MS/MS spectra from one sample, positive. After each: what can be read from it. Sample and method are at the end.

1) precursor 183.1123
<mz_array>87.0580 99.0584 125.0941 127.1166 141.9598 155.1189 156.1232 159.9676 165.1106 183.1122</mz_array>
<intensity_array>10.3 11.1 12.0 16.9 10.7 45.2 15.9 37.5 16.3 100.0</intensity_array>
Composition C9H15N2O2+; not identified further. A better scan would help confirm this. tR 138 s.

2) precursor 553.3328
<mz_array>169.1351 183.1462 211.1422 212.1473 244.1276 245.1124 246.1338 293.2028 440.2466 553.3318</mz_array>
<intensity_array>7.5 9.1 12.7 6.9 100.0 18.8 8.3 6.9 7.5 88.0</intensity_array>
C26H45N6O7+; most likely C26H44N6O7 as [M+H]+. No structure assigned. Estimated probability 0.75. tR 147 s.
Chance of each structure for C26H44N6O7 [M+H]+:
- CC(C)CC(N)C(=O)N1CCCC1C(=O)NC(C(=O)N1CCCC1C(=O)NC(CCC(N)=O)C(=O)O)C(C)C, p=0.38
- other, p=0.62

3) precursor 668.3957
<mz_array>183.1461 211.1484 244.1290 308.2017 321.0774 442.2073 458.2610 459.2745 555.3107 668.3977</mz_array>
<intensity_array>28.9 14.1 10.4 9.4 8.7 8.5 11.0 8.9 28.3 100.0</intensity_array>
Tentative composition C31H54N7O9+. Estimated probability 0.60. tR 157 s.
Chance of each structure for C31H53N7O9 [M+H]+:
- CCC(C)C(N)C(=O)N1CCCC1C(=O)N1CCCC1C(=O)NC(CC(C)C)C(=O)NC(C(=O)NC(CCC(N)=O)C(=O)O)C(C)O, p=0.32
- CCC(C)C(NC(=O)C1CCCN1C(=O)C(N)C(C)O)C(=O)NC(CC(C)C)C(=O)N1CCCC1C(=O)NC(CCC(N)=O)C(=O)O, p=0.04
- other, p=0.64

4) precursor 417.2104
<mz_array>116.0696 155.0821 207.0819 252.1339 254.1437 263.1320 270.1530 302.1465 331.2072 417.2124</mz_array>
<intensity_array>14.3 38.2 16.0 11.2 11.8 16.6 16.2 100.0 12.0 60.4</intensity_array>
Precursor loses C3H2O3 to 331.2072. C21H29N4O5+; most likely C21H28N4O5 as [M+H]+. No structure assigned. Likely class: Polypeptides. A better scan would help confirm this. Estimated probability 0.91. tR 149 s.
Chance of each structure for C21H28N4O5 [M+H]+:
- NCC(=O)N1CCCC1C(=O)NC(Cc1ccccc1)C(=O)N1CCCC1C(=O)O (in silico), p=0.14
- other, p=0.86

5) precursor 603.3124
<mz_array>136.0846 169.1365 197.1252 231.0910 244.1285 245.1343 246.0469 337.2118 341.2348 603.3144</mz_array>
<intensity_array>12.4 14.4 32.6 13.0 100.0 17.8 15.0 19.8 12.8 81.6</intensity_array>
C29H43N6O8+; most likely C29H42N6O8 as [M+H]+. No structure assigned. Estimated probability 0.75. tR 132 s.
Chance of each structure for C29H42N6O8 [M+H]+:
- CC(C)C(N)C(=O)N1CCCC1C(=O)NC(Cc1ccc(O)cc1)C(=O)N1CCCC1C(=O)NC(CCC(N)=O)C(=O)O, p=0.38
- CC(C)C(NC(=O)C1CCCN1)C(=O)NC(Cc1ccc(O)cc1)C(=O)NC(CCC(N)=O)C(=O)N1CCCC1C(=O)O (in silico), p=0.03
- other, p=0.59

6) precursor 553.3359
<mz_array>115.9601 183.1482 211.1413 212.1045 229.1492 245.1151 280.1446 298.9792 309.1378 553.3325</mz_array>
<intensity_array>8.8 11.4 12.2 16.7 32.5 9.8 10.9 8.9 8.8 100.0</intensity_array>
C26H45N6O7+; most likely C26H44N6O7 as [M+H]+. No structure assigned. A better scan would help confirm this. Estimated probability 0.78. tR 162 s.

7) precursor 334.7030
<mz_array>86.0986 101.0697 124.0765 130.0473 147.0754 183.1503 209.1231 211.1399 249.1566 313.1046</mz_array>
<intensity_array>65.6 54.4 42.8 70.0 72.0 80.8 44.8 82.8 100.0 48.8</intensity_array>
Small ions: 101.0697 C4H9N2O+. tR 157 s.

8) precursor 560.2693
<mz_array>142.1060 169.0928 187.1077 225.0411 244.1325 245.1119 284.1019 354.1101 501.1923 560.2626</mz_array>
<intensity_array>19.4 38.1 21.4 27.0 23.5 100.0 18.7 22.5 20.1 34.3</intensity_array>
Precursor loses C3H9N to 501.1923. [M+H]+ of C27H37N5O8; probably CC(N)C(=O)N1CCCC1C(=O)NC(Cc1ccccc1)C(=O)N1CCCC1C(=O)NC(CCC(=O)O)C(=O)O or a near isomer. A better scan would help confirm this. Estimated probability 0.71. tR 156 s.
Chance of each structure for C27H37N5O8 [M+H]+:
- CC(N)C(=O)N1CCCC1C(=O)NC(Cc1ccccc1)C(=O)N1CCCC1C(=O)NC(CCC(=O)O)C(=O)O, p=0.71
- other, p=0.29

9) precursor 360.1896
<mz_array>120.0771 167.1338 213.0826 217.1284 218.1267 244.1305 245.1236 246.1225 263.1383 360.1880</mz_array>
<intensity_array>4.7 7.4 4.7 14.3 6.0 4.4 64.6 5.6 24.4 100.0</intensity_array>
Composition C19H26N3O4+; not identified further. A better scan would help confirm this. tR 133 s.

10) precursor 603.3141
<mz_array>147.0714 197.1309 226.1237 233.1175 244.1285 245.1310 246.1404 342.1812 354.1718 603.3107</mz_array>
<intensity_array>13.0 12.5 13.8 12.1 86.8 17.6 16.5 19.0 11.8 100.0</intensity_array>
[M+H]+ of C29H42N6O8; a weak lead is CC(C)C(N)C(=O)N1CCCC1C(=O)NC(Cc1ccc(O)cc1)C(=O)N1CCCC1C(=O)NC(CCC(N)=O)C(=O)O or something close to it. Likely class: Polypeptides. A better scan would help confirm this. Estimated probability 0.60. tR 131 s.
Chance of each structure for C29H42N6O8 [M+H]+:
- CC(C)C(N)C(=O)N1CCCC1C(=O)NC(Cc1ccc(O)cc1)C(=O)N1CCCC1C(=O)NC(CCC(N)=O)C(=O)O, p=0.60
- other, p=0.40

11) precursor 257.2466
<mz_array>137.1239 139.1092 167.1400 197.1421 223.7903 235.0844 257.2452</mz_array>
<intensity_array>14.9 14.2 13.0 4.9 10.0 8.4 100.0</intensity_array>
Composition C16H33O2+; not identified further. A better scan would help confirm this. tR 156 s.

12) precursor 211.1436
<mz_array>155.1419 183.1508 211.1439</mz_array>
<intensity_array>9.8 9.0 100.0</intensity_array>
C11H19N2O2+; most likely C11H18N2O2 as [M+H]+. No structure assigned. Likely class: Carboxylic acids and derivatives. A better scan would help confirm this. Estimated probability 0.73. tR 143 s.
Chance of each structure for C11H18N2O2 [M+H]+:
- Cyclo(proline-leucine), CC(C)CC1NC(=O)C2CCCN2C1=O, p=0.29
- other, p=0.71

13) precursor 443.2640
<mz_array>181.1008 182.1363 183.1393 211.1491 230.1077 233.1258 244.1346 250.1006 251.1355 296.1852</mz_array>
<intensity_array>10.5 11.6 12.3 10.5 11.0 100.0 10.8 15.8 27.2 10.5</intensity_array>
Composition C22H36N4NaO4+; not identified further. A better scan would help confirm this. Estimated probability 0.94. tR 153 s.

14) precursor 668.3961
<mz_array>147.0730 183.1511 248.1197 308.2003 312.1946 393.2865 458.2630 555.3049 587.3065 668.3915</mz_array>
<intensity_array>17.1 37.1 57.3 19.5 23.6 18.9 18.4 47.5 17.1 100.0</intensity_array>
Tentative composition C31H54N7O9+. Estimated probability 0.59. tR 160 s.
Chance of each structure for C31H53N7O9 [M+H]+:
- CCC(C)C(N)C(=O)N1CCCC1C(=O)N1CCCC1C(=O)NC(CC(C)C)C(=O)NC(C(=O)NC(CCC(N)=O)C(=O)O)C(C)O, p=0.19
- other, p=0.81

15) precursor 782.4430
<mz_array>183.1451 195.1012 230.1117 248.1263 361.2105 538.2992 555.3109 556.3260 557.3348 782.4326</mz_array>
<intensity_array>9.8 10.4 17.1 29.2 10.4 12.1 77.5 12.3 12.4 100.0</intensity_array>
[M+H]+ of C35H59N9O11; a weak lead is CCC(C)C(NC(=O)C(N)CC(N)=O)C(=O)N1CCCC1C(=O)N1CCCC1C(=O)NC(CC(C)C)C(=O)NC(C(=O)NC(CCC(N)=O)C(=O)O)C(C)O or something close to it. Likely class: Polypeptides. A better scan would help confirm this. Estimated probability 0.50. tR 162 s.
Chance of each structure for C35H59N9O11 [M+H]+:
- CCC(C)C(NC(=O)C(N)CC(N)=O)C(=O)N1CCCC1C(=O)N1CCCC1C(=O)NC(CC(C)C)C(=O)NC(C(=O)NC(CCC(N)=O)C(=O)O)C(C)O, p=0.21
- other, p=0.79

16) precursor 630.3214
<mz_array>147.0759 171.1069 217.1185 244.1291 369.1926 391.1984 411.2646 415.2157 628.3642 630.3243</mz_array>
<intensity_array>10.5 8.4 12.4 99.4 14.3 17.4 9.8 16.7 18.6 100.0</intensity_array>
C30H44N7O8+; most likely C30H43N7O8 as [M+H]+. No structure assigned. Likely class: Polypeptides. A better scan would help confirm this. Estimated probability 0.88. tR 139 s.
Chance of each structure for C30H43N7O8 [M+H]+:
- NCCCCC(NC(=O)C1CCC(=O)N1)C(=O)NC(Cc1ccccc1)C(=O)N1CCCC1C(=O)NC(CCC(N)=O)C(=O)O (in silico), p=0.18
- other, p=0.82

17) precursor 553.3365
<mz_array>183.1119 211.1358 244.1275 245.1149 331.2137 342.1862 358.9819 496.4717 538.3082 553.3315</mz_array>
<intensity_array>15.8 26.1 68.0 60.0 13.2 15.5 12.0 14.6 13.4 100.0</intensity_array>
C26H45N6O7+; most likely C26H44N6O7 as [M+H]+. No structure assigned. A better scan would help confirm this. Estimated probability 0.70. tR 146 s.
Chance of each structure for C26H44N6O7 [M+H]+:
- CC(C)CC(N)C(=O)N1CCCC1C(=O)NC(C(=O)N1CCCC1C(=O)NC(CCC(N)=O)C(=O)O)C(C)C, p=0.24
- other, p=0.76

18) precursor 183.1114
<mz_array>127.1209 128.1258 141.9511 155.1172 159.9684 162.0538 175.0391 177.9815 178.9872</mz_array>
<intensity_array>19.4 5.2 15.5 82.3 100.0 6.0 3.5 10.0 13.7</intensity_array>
Precursor loses CO to 155.1172. Small ions: 127.1209 C7H15N2+. tR 142 s.

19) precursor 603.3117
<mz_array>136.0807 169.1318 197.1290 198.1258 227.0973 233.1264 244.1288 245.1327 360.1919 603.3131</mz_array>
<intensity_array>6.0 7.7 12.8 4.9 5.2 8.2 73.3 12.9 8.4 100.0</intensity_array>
[M+H]+ of C29H42N6O8; probably CC(C)C(N)C(=O)N1CCCC1C(=O)NC(Cc1ccc(O)cc1)C(=O)N1CCCC1C(=O)NC(CCC(N)=O)C(=O)O or a near isomer. Likely class: Polypeptides. Estimated probability 0.74. tR 135 s.
Chance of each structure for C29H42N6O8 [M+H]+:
- CC(C)C(N)C(=O)N1CCCC1C(=O)NC(Cc1ccc(O)cc1)C(=O)N1CCCC1C(=O)NC(CCC(N)=O)C(=O)O, p=0.74
- other, p=0.26

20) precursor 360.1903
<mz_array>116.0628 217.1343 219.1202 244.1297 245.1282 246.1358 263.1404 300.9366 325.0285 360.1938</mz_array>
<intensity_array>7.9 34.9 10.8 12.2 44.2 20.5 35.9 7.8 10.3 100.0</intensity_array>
[M+H]+ of C19H25N3O4; a weak lead is Pro-Phe-Pro, O=C(NC(Cc1ccccc1)C(=O)N1CCCC1C(=O)O)C1CCCN1 or something close to it. Likely class: Polypeptides. A better scan would help confirm this. Estimated probability 0.65. tR 135 s.
Chance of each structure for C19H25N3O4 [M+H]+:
- Pro-Phe-Pro, O=C(NC(Cc1ccccc1)C(=O)N1CCCC1C(=O)O)C1CCCN1, p=0.65
- Phe-Pro-Pro, NC(Cc1ccccc1)C(=O)N1CCCC1C(=O)N1CCCC1C(=O)O, p=0.07
- other, p=0.28

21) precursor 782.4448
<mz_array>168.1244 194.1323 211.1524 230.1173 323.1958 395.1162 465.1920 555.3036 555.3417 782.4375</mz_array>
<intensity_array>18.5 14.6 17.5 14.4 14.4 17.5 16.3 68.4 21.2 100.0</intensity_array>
Tentative composition C35H60N9O11+. A better scan would help confirm this. Estimated probability 0.70. tR 163 s.
Chance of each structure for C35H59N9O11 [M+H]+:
- CCC(C)C(NC(=O)C(N)CC(N)=O)C(=O)N1CCCC1C(=O)N1CCCC1C(=O)NC(CC(C)C)C(=O)NC(C(=O)NC(CCC(N)=O)C(=O)O)C(C)O, p=0.16
- other, p=0.84

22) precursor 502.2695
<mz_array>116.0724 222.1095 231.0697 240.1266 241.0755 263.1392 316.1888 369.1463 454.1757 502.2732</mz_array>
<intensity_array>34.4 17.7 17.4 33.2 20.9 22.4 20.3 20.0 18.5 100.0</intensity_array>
Tentative composition C22H40N5O6S+. Another ion of the same compound would help confirm this. Estimated probability 0.59. tR 155 s.

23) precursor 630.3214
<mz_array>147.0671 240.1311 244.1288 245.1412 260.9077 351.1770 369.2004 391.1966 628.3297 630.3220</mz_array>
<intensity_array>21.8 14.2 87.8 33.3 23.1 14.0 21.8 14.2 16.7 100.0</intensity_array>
C30H44N7O8+; most likely C30H43N7O8 as [M+H]+. No structure assigned. Likely class: Polypeptides. A better scan would help confirm this. Estimated probability 0.88. tR 138 s.
Chance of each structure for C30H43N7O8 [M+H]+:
- NCCCCC(NC(=O)C1CCC(=O)N1)C(=O)NC(Cc1ccccc1)C(=O)N1CCCC1C(=O)NC(CCC(N)=O)C(=O)O (in silico), p=0.18
- other, p=0.82

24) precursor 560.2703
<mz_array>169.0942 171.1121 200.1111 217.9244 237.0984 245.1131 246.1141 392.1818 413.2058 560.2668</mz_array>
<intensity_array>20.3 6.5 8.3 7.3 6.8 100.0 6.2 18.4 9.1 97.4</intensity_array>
[M+H]+ of C27H37N5O8; probably CC(N)C(=O)N1CCCC1C(=O)NC(Cc1ccccc1)C(=O)N1CCCC1C(=O)NC(CCC(=O)O)C(=O)O or a near isomer. A better scan would help confirm this. Estimated probability 0.72. tR 154 s.
Chance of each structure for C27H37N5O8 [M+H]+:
- CC(N)C(=O)N1CCCC1C(=O)NC(Cc1ccccc1)C(=O)N1CCCC1C(=O)NC(CCC(=O)O)C(=O)O, p=0.72
- other, p=0.28

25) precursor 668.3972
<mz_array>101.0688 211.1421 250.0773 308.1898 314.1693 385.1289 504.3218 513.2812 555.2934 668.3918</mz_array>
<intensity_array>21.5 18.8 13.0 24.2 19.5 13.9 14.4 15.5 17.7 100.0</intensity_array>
Tentative composition C31H54N7O9+. A better scan would help confirm this. Estimated probability 0.67. tR 156 s.
Chance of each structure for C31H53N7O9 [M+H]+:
- CCC(C)C(N)C(=O)N1CCCC1C(=O)N1CCCC1C(=O)NC(CC(C)C)C(=O)NC(C(=O)NC(CCC(N)=O)C(=O)O)C(C)O, p=0.24
- other, p=0.76

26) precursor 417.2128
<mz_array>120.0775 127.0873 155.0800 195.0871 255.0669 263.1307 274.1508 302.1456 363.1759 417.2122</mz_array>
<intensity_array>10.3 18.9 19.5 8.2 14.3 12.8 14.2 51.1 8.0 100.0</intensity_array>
C21H29N4O5+; most likely C21H28N4O5 as [M+H]+. No structure assigned. Likely class: Polypeptides. A better scan would help confirm this. Estimated probability 0.91. tR 151 s.
Chance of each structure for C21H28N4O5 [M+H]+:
- NCC(=O)N1CCCC1C(=O)NC(Cc1ccccc1)C(=O)N1CCCC1C(=O)O (in silico), p=0.14
- other, p=0.86

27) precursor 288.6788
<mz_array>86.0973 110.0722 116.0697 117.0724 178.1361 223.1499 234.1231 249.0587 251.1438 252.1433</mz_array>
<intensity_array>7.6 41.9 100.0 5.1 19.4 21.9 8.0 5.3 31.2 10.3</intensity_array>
Small ions: 86.0973 C5H12N+. tR 164 s.

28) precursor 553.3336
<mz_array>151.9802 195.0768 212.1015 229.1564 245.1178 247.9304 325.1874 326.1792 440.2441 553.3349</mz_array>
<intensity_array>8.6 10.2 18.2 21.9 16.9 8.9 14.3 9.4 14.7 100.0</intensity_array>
C26H45N6O7+; most likely C26H44N6O7 as [M+H]+. No structure assigned. A better scan would help confirm this. Estimated probability 0.90. tR 163 s.

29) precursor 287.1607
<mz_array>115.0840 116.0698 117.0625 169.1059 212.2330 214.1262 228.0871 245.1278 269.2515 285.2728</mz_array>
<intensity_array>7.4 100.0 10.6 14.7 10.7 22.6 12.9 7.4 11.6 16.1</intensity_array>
Precursor loses C3H9N to 228.0871. C13H23N2O5+; most likely C13H22N2O5 as [M+H]+. No structure assigned. A better scan would help confirm this. Estimated probability 0.70. tR 145 s.

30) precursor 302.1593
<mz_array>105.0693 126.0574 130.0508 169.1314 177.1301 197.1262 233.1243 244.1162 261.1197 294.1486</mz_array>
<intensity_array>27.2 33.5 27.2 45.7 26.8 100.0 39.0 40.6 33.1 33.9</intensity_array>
Tentative composition C14H24NO6+. A better scan would help confirm this. tR 133 s.

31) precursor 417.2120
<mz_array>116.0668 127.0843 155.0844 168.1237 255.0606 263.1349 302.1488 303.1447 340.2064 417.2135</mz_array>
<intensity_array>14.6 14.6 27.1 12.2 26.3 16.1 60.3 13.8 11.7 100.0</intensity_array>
C21H29N4O5+; most likely C21H28N4O5 as [M+H]+. No structure assigned. Likely class: Polypeptides. A better scan would help confirm this. Estimated probability 0.93. tR 150 s.
Chance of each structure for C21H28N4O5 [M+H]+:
- NCC(=O)N1CCCC1C(=O)NC(Cc1ccccc1)C(=O)N1CCCC1C(=O)O (in silico), p=0.14
- other, p=0.86

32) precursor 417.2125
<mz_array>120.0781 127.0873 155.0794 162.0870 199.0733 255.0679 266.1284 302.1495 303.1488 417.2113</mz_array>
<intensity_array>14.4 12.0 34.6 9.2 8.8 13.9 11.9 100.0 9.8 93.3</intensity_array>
C21H29N4O5+; most likely C21H28N4O5 as [M+H]+. No structure assigned. Likely class: Polypeptides. A better scan would help confirm this. Estimated probability 0.92. tR 152 s.
Chance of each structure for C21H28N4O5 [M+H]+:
- NCC(=O)N1CCCC1C(=O)NC(Cc1ccccc1)C(=O)N1CCCC1C(=O)O (in silico), p=0.14
- other, p=0.86

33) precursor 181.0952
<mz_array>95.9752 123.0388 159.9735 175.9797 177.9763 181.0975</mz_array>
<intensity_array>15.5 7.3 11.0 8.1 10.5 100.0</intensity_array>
Tentative composition C9H13N2O2+. Possibly formed in the source. tR 136 s.

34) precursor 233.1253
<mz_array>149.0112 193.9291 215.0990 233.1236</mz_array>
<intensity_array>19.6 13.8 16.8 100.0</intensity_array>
Tentative composition C11H18N2NaO2+. Another ion of the same compound would help confirm this. tR 149 s.

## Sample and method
Organism or sample type: Staphylococcus aureus
Mass spectrometer: maXis
Material: bacterial isolate extract
Extract: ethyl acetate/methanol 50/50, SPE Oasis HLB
Clinical group: atopic dermatitis
Study: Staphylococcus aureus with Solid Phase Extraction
